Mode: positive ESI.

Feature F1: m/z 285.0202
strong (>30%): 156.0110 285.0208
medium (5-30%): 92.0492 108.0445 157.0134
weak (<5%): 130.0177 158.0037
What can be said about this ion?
[M+H]+ of C10H9ClN4O2S, probably Sulfachloropyridazine, Nc1ccc(S(=O)(=O)Nc2ccc(Cl)nn2)cc1. Observed at 182 s.
Peak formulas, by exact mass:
- m/z 285.0208 precursor
- m/z 156.0110 C6H6NO2S+
- m/z 108.0445 C6H6NO+
- m/z 92.0492 C6H6N+
Chance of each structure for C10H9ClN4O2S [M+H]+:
- Sulfachloropyridazine, Nc1ccc(S(=O)(=O)Nc2ccc(Cl)nn2)cc1: 90%
- Sulfaclozine, Nc1ccc(S(=O)(=O)Nc2cncc(Cl)n2)cc1: 4%
- not listed: 6%

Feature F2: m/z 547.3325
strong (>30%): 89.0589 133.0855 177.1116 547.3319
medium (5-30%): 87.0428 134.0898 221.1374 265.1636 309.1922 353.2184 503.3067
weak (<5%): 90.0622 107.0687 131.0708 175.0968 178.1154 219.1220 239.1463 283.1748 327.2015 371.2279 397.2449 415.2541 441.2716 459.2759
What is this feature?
[M+H]+ of C24H50O13, probably dodecaethylene glycol, OCCOCCOCCOCCOCCOCCOCCOCCOCCOCCOCCOCCO. Class: Organooxygen compounds. Observed at 186 s.
Peak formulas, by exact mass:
- m/z 547.3319 precursor
- m/z 327.2015 C14H31O8+
- m/z 283.1748 C12H27O7+
- m/z 265.1636 C12H25O6+
- m/z 221.1374 C10H21O5+
- m/z 219.1220 C10H19O5+
- m/z 177.1116 C8H17O4+
- m/z 175.0968 C8H15O4+
- m/z 133.0855 C6H13O3+
- m/z 89.0589 C4H9O2+
- m/z 87.0428 C4H7O2+
Chance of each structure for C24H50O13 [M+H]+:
- dodecaethylene glycol, OCCOCCOCCOCCOCCOCCOCCOCCOCCOCCOCCOCCO: 71%
- not listed: 29%

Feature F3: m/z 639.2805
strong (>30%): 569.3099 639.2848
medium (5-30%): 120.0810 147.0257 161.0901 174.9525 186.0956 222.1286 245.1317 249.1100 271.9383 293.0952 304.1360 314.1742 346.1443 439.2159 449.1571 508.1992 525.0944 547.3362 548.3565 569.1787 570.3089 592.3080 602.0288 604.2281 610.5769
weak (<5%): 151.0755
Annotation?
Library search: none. Formula: undetermined. Fragments with one fitting formula: 151.0755 C9H11O2+, 120.0810 C8H10N+. Possible markers: 120.0810 (phenylalanine immonium). Observed at 185 s.

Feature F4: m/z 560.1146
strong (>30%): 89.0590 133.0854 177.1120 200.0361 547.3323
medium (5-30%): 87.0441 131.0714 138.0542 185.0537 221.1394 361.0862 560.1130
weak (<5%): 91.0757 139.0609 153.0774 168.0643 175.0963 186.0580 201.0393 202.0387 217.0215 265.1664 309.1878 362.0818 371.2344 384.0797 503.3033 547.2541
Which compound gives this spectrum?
Tentative composition C22H24F2N3O10S+. A better scan would help confirm this. Observed at 185 s.
Peak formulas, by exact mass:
- m/z 560.1130 precursor
- m/z 185.0537 C8H10FN2S+
- m/z 177.1120 C8H17O4+
- m/z 175.0963 C8H15O4+
- m/z 138.0542 C7H8NO2+
- m/z 133.0854 C6H13O3+
- m/z 89.0590 C4H9O2+
- m/z 87.0441 C4H7O2+
Chance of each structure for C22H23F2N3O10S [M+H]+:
- COc1ccnc(CS(=O)c2nc3ccc(OC(F)F)cc3n2C2OC(C(=O)O)C(O)C(O)C2O)c1OC (in silico): 11%
- not listed: 89%

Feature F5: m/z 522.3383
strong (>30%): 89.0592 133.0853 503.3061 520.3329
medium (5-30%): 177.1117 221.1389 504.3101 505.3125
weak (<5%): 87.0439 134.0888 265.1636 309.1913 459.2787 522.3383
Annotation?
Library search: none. Formula: undetermined. Fragments with one fitting formula: 133.0853 C6H13O3+, 89.0592 C4H9O2+. Possible markers: 133.0853 (polyethylene glycol unit), 89.0592 (polyethylene glycol unit). Observed at 180 s.

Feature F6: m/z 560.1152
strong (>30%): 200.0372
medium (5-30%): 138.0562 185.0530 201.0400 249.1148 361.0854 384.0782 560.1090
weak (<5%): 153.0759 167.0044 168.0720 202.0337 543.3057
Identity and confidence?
Ion C22H24F2N3O10S+, likely [M+H]+ of C22H23F2N3O10S; structure open. Observed at 177 s.
Peak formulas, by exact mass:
- m/z 560.1090 precursor
- m/z 185.0530 C8H10FN2S+
- m/z 138.0562 C4H9FNO3+
Chance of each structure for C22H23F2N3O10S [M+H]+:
- COc1ccnc(CS(=O)c2nc3ccc(OC(F)F)cc3n2C2OC(C(=O)O)C(O)C(O)C2O)c1OC (in silico): 17%
- not listed: 83%

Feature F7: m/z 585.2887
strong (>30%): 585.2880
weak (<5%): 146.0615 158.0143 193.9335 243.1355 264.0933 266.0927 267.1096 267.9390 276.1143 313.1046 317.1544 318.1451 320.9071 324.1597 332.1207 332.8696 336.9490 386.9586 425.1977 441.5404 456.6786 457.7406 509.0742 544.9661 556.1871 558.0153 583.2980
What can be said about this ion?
Tentative composition C24H50KO13+. A better scan would help confirm this. Observed at 185 s.

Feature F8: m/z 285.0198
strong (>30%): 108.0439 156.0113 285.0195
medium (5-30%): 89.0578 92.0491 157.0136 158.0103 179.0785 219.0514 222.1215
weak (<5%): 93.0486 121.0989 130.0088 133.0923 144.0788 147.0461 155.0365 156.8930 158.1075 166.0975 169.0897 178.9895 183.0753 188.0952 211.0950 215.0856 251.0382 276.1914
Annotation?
[M+H]+ of C10H9ClN4O2S, probably Sulfachloropyridazine, Nc1ccc(S(=O)(=O)Nc2ccc(Cl)nn2)cc1. Class: Benzene and substituted derivatives. Observed at 184 s.
Peak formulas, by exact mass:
- m/z 285.0195 precursor
- m/z 158.0103 C5H5ClN3O+
- m/z 156.0113 C6H6NO2S+
- m/z 155.0365 C7H8ClN2+
- m/z 108.0439 C6H6NO+
- m/z 92.0491 C6H6N+
Chance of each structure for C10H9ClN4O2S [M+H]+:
- Sulfachloropyridazine, Nc1ccc(S(=O)(=O)Nc2ccc(Cl)nn2)cc1: 85%
- Sulfaclozine, Nc1ccc(S(=O)(=O)Nc2cncc(Cl)n2)cc1: 4%
- not listed: 11%

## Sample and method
Sample origin: Homo sapiens
Mass spectrometer: maXis impact HD
Preparation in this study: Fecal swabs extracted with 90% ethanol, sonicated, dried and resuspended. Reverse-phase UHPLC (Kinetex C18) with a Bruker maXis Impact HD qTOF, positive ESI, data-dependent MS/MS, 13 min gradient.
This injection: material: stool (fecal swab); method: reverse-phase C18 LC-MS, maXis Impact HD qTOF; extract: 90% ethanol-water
Project: American Gut Phase 1 - Metabolomics
Keywords: human, stool, fecal, metabolome
